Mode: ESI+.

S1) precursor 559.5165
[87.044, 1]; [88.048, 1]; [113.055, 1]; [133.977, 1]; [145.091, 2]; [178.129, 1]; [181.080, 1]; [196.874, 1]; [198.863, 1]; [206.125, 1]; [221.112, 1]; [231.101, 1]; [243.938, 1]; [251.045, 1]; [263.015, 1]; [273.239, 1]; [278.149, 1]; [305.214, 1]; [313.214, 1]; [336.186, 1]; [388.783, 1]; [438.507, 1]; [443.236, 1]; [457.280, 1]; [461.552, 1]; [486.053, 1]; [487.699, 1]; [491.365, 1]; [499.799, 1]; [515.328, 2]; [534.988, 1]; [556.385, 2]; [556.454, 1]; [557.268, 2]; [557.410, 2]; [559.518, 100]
Ion formula C34H68N2NaO2+; adduct and structure open. This ion alone may not settle the call. Elutes at 14.4 min.

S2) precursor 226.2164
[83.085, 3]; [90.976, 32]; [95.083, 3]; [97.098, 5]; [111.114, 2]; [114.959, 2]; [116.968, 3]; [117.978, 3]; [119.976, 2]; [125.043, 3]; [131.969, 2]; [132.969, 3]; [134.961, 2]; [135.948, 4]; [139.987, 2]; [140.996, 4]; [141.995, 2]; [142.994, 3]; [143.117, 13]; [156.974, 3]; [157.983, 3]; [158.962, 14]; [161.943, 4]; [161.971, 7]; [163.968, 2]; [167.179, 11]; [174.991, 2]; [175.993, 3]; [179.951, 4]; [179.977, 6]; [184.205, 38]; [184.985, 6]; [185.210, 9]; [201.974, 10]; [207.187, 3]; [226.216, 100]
C14H28NO+; most likely C14H27NO as [M+H]+. No structure assigned. Elutes at 14.7 min.

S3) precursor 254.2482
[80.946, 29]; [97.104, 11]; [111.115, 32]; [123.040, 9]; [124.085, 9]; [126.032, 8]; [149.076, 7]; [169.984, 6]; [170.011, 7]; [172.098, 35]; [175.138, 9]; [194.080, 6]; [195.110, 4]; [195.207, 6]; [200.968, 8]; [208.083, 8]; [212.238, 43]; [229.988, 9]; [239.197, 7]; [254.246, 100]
Tentative composition C16H32NO+. A better scan would help confirm this. Elutes at 14.3 min.

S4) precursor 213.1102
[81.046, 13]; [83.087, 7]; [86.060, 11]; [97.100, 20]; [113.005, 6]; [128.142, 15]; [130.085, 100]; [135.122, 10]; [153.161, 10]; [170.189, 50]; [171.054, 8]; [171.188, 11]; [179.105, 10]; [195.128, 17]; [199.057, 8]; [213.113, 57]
No annotation. Elutes at 14.2 min.

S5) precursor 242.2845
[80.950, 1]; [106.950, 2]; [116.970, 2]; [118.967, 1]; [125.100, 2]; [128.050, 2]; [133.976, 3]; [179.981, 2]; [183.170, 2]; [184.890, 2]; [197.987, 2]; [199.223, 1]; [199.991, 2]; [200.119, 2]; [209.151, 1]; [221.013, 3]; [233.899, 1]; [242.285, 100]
Tentative composition C16H36N+. Elutes at 14.3 min.

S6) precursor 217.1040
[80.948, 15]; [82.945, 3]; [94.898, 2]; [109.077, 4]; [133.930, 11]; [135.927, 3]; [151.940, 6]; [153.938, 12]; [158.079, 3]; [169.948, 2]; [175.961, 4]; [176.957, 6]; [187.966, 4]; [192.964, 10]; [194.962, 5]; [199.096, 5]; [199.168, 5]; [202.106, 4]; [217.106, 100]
Likely inorganic or metal-containing ion. A better scan would help confirm this. Elutes at 14.4 min.

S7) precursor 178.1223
[91.056, 1]; [118.090, 2]; [119.049, 24] <C8H7O+>; [120.056, 2]; [121.069, 1]; [134.073, 1]; [139.097, 2]; [178.123, 100] <precursor>
Ion formula C11H16NO+; adduct and structure open. A better scan would help confirm this. Elutes at 14.7 min.

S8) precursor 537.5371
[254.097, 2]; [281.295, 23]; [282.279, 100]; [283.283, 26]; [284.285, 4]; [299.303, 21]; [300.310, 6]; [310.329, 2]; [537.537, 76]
Tentative formulas, best first: C34H69N2O2+ 0.33. Elutes at 14.4 min.

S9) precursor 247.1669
[124.087, 100] <C6H10N3+>; [125.089, 10]; [148.087, 7] <C8H10N3+>; [165.114, 3]; [189.116, 3]; [206.143, 5]; [247.166, 26] <precursor>
Tentative composition C12H19N6+. A better scan would help confirm this. Elutes at 14.6 min.

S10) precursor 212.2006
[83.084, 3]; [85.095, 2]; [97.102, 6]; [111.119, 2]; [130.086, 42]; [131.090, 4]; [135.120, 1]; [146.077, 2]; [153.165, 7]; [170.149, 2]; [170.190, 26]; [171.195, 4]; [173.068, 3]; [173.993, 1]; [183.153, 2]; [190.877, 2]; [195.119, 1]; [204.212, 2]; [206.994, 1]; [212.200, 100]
Tentative composition C13H26NO+. Elutes at 14.7 min.

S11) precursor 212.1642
[83.086, 6] <C6H11+>; [97.100, 8] <C7H13+>; [98.107, 2]; [130.086, 100] <C6H12NO2+>; [131.086, 4] <C10H11+>; [132.126, 3]; [153.160, 3]; [162.993, 2]; [170.190, 30]; [212.164, 87] <precursor>
C12H22NO2+; most likely C12H21NO2 as [M+H]+. No structure assigned. Elutes at 14.6 min.
Possible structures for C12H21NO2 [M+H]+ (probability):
- 0.20 1-cyclohexylpiperidine-2-carboxylic acid, O=C(O)C1CCCCN1C1CCCCC1
- 0.20 1-(cyclohexylamino)cyclopentane-1-carboxylic acid, O=C(O)C1(NC2CCCCC2)CCCC1
- 0.05 cyclohexyl piperidine-2-carboxylate, O=C(OC1CCCCC1)C1CCCCN1
- 0.55 none of these

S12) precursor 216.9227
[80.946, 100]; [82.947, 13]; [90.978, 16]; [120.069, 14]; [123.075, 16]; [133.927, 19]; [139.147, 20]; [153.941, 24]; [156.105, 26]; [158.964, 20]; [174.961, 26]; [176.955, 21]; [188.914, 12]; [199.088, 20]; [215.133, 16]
Likely salt cluster ion: C2O2ClF3Na3+. A better scan would help confirm this. Elutes at 14.5 min.

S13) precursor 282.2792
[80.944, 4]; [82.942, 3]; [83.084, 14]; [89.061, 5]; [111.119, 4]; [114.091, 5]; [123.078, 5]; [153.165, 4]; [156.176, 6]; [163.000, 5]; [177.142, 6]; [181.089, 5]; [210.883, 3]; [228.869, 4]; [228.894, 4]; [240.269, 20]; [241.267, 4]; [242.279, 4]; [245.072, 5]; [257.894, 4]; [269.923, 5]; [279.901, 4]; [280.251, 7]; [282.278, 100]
C18H36NO+; most likely C18H35NO as [M+H]+. No structure assigned. Elutes at 14.6 min.

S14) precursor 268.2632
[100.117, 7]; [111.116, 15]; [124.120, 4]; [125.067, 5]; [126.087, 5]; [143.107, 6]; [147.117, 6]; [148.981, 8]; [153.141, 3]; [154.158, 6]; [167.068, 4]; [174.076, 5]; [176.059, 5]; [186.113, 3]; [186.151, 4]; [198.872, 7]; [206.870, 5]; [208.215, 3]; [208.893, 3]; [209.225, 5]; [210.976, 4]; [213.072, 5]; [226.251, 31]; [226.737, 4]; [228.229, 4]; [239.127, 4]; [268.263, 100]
C17H34NO+; most likely C17H33NO as [M+H]+. No structure assigned. Elutes at 14.5 min.

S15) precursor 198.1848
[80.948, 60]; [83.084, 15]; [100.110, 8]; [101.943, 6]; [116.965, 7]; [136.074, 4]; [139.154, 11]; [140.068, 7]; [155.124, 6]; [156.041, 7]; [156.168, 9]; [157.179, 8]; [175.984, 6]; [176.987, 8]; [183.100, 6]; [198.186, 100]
Tentative composition C12H24NO+. A better scan would help confirm this. Elutes at 14.5 min.

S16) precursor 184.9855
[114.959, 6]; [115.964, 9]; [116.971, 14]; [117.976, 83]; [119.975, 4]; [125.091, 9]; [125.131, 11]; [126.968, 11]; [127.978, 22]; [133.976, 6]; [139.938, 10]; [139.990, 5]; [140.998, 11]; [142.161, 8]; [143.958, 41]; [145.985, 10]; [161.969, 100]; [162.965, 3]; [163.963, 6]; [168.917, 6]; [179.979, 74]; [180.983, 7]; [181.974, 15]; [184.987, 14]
Likely inorganic or metal-containing ion. Elutes at 14.3 min.

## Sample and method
Acquired on: maXis
Study design: Untargeted metabolomics of mouse tissues (feces, cecum, small and fetal intestine, placenta, brain) in a murine model of autism. Dams were given Streptococcus or saline, and PIC or saline control treatments, and offspring and maternal samples were profiled.
Sample metadata: run type: blank
Study: CalTech murine model autism study
Accession: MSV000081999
